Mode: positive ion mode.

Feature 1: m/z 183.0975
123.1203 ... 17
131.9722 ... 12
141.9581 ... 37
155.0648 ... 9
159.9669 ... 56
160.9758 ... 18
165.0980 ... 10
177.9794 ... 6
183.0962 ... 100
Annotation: Reads as inorganic or metal-containing ion. This scan alone may not settle the call. RT 1.1 min.

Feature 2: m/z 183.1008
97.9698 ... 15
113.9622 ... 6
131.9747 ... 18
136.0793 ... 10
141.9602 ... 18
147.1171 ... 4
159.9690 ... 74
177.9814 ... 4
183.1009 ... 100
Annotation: Reads as inorganic or metal-containing ion. RT 1.3 min.

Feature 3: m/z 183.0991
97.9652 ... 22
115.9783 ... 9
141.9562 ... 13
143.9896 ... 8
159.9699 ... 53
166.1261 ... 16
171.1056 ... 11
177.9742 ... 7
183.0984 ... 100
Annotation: Reads as inorganic or metal-containing ion. RT 1.3 min.

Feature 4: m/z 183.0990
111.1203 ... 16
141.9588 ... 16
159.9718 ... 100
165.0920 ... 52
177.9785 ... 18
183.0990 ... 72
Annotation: Reads as inorganic or metal-containing ion. This scan alone may not settle the call. RT 1.4 min.

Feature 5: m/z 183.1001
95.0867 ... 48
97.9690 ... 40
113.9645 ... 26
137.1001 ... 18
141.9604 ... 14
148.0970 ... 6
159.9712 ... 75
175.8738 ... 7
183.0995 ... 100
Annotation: No formula scored well. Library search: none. RT 1.4 min.

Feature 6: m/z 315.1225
149.0602 ... 100 = C9H9O2+
149.0987 ... 5
199.0266 ... 5
219.1080 ... 14
235.0434 ... 18
251.2309 ... 13
273.2713 ... 13
Annotation: Likely formula C18H18O5 ([M+H]+, ion C18H19O5+). RT 1.5 min.
Candidates for C18H18O5 [M+H]+, with the chance of each: 0.14 Diethylene glycol dibenzoate, O=C(OCCOCCOC(=O)c1ccccc1)c1ccccc1; 0.86 none of these

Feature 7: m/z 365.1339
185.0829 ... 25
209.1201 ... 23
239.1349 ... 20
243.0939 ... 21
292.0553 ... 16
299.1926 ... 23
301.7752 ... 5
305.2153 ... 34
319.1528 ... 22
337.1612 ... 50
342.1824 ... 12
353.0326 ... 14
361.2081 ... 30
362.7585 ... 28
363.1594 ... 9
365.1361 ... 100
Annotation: Ion formula probably C20H22NaO5+. This ion alone may not settle the call. Much of the strong signal is not assigned to this ion. RT 1.8 min.

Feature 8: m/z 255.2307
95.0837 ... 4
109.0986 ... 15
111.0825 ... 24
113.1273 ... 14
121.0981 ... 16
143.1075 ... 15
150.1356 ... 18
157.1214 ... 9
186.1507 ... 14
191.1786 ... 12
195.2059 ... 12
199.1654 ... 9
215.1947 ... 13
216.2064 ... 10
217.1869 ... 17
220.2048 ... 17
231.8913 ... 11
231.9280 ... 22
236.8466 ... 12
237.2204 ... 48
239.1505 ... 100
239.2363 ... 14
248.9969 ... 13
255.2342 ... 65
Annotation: Losses from the precursor: H2O to 237.2204. Fragments with one fitting formula: 143.1075 C8H15O2+. No formula scored well. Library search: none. RT 1.8 min.

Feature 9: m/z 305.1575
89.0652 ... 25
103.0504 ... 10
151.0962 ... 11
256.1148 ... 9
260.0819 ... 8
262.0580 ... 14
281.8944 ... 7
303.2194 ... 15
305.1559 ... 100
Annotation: Ion formula probably C12H26NaO7+. This ion alone may not settle the call. RT 1.8 min.

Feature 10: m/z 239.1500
89.0604 ... 19 = C4H9O2+
95.0842 ... 14 = C7H11+
133.0891 ... 37
140.1198 ... 14
147.1161 ... 10
151.0951 ... 22 = C6H15O4+
177.1179 ... 17
195.1212 ... 20 = C8H19O5+
197.0229 ... 10
224.1080 ... 11
239.1491 ... 100 = C10H23O6+ precursor
Annotation: Composition C10H23O6+; not identified further. RT 1.8 min.

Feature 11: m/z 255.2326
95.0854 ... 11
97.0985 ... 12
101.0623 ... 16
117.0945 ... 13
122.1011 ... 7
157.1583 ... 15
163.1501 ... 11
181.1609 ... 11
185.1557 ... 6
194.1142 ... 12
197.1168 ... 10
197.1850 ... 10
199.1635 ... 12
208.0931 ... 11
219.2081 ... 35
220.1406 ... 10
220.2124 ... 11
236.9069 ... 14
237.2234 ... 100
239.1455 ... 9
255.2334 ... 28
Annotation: Likely formula C16H30O2 ([M+H]+, ion C16H31O2+). RT 2.0 min.

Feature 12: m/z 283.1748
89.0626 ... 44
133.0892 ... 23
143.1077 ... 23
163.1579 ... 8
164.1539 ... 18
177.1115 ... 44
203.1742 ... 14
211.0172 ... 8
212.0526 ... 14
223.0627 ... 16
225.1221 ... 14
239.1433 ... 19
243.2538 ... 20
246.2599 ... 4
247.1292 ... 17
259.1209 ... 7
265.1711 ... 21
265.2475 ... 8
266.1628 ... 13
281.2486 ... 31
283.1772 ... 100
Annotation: [M+H]+ of C12H26O7; a weak lead is Hexaethylene glycol, OCCOCCOCCOCCOCCOCCO or something close to it. Much of the strong signal is not assigned to this ion. RT 2.0 min.

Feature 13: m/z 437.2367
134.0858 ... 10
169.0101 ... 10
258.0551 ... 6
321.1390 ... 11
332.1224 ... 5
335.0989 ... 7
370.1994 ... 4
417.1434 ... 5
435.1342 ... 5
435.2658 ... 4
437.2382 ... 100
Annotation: Ion formula probably C18H38NaO10+. This ion alone may not settle the call. RT 2.1 min.

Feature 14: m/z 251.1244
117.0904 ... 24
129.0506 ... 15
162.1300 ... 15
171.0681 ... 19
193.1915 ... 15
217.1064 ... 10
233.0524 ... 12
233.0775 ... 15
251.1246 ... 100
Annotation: Ion formula probably C12H20NaO4+. This scan alone may not settle the call. RT 2.1 min.

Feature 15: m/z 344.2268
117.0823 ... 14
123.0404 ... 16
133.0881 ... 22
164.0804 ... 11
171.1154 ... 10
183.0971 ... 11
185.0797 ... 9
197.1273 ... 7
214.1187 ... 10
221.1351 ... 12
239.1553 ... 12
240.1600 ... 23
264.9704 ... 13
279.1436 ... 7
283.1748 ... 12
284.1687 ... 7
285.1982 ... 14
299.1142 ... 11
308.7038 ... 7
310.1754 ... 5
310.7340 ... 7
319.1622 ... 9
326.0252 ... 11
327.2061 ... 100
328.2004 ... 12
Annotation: Ion formula probably C14H34NO8+. This scan alone may not settle the call. Much of the strong signal is not assigned to this ion. RT 2.1 min.

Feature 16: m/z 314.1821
103.0379 ... 23 = C4H7O3+
133.0819 ... 11
149.0629 ... 29
165.1154 ... 9
175.0956 ... 15
199.1786 ... 8
234.9899 ... 5
245.1174 ... 17
279.1388 ... 5
281.1475 ... 4
297.1534 ... 100 = C12H25O8+
298.1819 ... 11
303.1771 ... 12
314.1827 ... 12 = C12H28NO8+ precursor
Annotation: Likely formula C12H24O8 ([M+NH4]+, ion C12H28NO8+). This scan alone may not settle the call. RT 2.1 min.

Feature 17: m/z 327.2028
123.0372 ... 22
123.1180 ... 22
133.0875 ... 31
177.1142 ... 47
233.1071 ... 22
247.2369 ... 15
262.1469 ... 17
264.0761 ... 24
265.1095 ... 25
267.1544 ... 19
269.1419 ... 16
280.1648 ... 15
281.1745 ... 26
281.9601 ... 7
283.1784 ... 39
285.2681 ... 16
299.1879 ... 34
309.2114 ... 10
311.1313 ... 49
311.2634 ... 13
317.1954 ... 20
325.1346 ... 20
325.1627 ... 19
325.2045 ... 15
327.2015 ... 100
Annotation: Ion formula probably C14H31O8+. This scan alone may not settle the call. Much of the strong signal is not assigned to this ion. RT 2.1 min.

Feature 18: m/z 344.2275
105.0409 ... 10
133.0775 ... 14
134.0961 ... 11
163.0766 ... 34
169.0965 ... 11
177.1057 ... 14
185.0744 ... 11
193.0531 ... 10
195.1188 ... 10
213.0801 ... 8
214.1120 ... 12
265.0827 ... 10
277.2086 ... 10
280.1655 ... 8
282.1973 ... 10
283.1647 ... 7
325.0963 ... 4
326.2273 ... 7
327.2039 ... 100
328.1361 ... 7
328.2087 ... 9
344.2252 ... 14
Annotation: Ion formula probably C14H34NO8+. This scan alone may not settle the call. RT 2.2 min.

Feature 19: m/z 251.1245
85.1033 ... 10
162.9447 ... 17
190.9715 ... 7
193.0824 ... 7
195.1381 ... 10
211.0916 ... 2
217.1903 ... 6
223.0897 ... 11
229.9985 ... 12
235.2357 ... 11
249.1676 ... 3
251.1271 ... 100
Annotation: Ion formula probably C12H20NaO4+. This scan alone may not settle the call. RT 2.2 min.

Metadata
Organism or sample type: Homo sapiens
MS platform: maXis
Preparation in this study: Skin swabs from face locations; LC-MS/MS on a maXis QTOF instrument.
Run details: material: facial skin swab; time: day 14, 24 hours after use; treatment: Colgate facial cleanser
Study: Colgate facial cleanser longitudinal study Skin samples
